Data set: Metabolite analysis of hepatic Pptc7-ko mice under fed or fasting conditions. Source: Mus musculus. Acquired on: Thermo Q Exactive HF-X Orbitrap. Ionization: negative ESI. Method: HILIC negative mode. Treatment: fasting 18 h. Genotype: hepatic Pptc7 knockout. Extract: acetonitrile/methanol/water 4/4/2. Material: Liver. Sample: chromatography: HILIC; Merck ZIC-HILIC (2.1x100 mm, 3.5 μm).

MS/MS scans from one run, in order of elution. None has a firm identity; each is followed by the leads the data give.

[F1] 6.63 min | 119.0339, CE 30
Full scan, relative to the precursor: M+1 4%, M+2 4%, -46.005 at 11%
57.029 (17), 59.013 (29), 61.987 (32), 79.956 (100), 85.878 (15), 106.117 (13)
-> Neutral losses: C2H4O2 to 59.013.

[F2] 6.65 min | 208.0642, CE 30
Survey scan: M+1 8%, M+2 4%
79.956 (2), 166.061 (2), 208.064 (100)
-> [M-H]- of C7H15NO4S, probably 3[N-Morpholino]propane sulfonic acid, O=S(=O)(O)CCCN1CCOCC1. (p = 0.77).
Candidates for C7H15NO4S [M-H]-, with the chance of each: 77% 3[N-Morpholino]propane sulfonic acid, O=S(=O)(O)CCCN1CCOCC1; 23% none of these

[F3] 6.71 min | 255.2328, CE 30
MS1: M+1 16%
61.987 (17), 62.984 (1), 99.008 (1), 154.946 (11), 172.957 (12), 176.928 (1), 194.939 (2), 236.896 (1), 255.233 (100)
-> Composition C16H31O2-; not identified further. A better scan would help confirm this.

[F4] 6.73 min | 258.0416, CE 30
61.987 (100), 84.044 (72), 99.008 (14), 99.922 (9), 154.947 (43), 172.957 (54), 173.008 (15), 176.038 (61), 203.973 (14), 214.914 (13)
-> Likely inorganic or metal-containing ion. (p = 0.80)

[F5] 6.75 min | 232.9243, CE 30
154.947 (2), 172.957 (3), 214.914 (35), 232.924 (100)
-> Likely inorganic or metal-containing ion. (p = 0.80)

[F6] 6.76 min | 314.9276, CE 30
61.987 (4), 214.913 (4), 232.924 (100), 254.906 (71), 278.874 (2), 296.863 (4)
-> Likely inorganic or metal-containing ion. (p = 0.80)

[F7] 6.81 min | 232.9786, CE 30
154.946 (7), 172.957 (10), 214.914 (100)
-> Likely inorganic or metal-containing ion. (p = 0.80) The spectrum may be mixed.

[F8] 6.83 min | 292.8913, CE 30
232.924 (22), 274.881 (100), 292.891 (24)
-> Likely inorganic or metal-containing ion. A better scan would help confirm this. (p = 0.78)

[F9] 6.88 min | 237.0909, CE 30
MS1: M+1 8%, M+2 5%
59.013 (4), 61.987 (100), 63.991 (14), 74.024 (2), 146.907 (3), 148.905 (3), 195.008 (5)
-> Formula candidates: C8H17N2O4S- (41% of fragment height).

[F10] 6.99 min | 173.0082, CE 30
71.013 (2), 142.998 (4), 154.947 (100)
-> Composition C6H5O6-; not identified further. A better scan would help confirm this. Some main peaks are unassigned, so the spectrum may be mixed. The spectrum may be mixed.

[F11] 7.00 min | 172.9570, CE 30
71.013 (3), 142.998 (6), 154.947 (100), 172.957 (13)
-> Likely inorganic or metal-containing ion. (p = 0.80)

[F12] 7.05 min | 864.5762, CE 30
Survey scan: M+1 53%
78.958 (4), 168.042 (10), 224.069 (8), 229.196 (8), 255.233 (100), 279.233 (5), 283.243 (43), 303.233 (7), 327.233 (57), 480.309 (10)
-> Composition C48H83NO10P-; not identified further. Likely class: Glycerophospholipids. (p = 0.98).
Peaks: 480.309 C30H42NO4-; 229.196 C17H25-; 224.069 C7H15NO5P-; 168.042 C4H11NO4P-

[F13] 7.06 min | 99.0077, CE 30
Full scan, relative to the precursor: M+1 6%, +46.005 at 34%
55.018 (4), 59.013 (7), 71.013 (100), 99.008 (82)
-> Neutral losses: CO to 71.013.

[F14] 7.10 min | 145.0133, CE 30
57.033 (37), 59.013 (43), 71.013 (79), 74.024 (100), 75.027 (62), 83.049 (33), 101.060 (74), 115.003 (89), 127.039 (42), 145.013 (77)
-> Composition C5H5O5-; not identified further. The spectrum may be mixed.

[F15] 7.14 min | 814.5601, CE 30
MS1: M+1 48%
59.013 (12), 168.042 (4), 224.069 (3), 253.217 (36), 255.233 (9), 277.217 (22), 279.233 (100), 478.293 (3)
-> Likely the lipid PC 34:3 (C42H78NO8P, [M+CH3COO]-). (p = 0.89).
Peaks: 168.042 C4H11NO4P-; 59.013 C2H3O2-

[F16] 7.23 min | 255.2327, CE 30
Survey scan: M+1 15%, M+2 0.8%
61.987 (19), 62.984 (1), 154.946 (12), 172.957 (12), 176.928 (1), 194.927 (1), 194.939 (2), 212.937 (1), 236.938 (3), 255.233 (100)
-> Composition C16H31O2-; not identified further. A better scan would help confirm this.

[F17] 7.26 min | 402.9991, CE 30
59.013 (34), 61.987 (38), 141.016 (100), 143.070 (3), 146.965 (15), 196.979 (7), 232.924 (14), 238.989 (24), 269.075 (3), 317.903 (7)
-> Likely salt cluster ion: C8H15O12PNa3-. (p = 0.97)

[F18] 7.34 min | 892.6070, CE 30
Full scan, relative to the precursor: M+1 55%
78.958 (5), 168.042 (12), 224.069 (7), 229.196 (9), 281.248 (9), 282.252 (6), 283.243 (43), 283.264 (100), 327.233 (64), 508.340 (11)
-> Composition C50H87NO10P-; not identified further.

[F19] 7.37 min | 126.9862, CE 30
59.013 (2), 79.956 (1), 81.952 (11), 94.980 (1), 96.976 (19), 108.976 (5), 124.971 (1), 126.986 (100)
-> Likely inorganic or metal-containing ion. (p = 0.80)

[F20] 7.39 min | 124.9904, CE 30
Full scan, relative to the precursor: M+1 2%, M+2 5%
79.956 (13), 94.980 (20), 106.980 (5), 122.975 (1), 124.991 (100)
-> Likely inorganic or metal-containing ion. (p = 0.80)

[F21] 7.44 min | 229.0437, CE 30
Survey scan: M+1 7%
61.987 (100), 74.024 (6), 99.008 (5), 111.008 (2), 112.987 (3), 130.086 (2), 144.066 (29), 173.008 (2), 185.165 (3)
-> Not annotated.

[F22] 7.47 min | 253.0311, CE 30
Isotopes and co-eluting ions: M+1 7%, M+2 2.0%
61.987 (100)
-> Likely inorganic or metal-containing ion. A better scan would help confirm this. (p = 0.78)

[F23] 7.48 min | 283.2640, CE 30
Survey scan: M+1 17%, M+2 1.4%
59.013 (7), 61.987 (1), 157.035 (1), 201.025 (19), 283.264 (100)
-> Ion formula probably C18H35O2-.

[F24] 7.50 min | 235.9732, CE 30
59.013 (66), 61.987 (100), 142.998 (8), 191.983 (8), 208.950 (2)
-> Likely salt cluster ion: C4H8NO6PK-. (p = 0.97) The spectrum may be mixed.

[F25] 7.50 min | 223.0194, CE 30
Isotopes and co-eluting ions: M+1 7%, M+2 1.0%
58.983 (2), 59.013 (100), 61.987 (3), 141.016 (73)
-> Likely salt cluster ion: C6H9O6Na2-. (p = 0.97)

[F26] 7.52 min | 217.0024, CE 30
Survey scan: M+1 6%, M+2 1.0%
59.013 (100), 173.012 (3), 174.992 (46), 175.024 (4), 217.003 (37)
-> Formula candidates: C4H11O6P2- (81% of fragment height). Neutral losses: C2H2O to 174.992.

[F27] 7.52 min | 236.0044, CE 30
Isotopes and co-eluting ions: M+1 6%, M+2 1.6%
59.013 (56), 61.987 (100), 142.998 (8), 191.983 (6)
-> Formula candidates: C6H6NO9- (81% of fragment height). If C6H6NO9-: assigned ions: 142.998 C5H3O5-, 59.013 C2H3O2-.

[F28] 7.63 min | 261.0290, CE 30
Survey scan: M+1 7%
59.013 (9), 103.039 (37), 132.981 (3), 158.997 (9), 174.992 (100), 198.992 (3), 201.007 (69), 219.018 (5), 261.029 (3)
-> Neutral losses: C2H4O2 to 201.007.

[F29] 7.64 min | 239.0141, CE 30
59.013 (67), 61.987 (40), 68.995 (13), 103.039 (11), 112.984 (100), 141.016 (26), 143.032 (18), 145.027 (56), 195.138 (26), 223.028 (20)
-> Not annotated. The spectrum may be mixed.

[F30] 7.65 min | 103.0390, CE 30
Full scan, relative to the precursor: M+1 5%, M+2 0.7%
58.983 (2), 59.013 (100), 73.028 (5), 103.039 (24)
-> Unknown.

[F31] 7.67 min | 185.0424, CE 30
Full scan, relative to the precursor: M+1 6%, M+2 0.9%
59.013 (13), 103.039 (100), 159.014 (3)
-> Unassigned.

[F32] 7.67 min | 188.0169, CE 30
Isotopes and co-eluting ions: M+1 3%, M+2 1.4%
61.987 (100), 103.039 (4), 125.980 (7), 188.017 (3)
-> Likely inorganic or metal-containing ion. A better scan would help confirm this. (p = 0.77)

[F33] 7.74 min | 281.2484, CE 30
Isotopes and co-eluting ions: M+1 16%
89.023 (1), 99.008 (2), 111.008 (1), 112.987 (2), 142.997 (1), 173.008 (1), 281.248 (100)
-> Composition C18H33O2-; not identified further.

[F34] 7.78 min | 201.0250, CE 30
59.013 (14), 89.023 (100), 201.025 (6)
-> Formula candidates: C5H13O4S2- (92% of fragment height). The spectrum may be mixed.
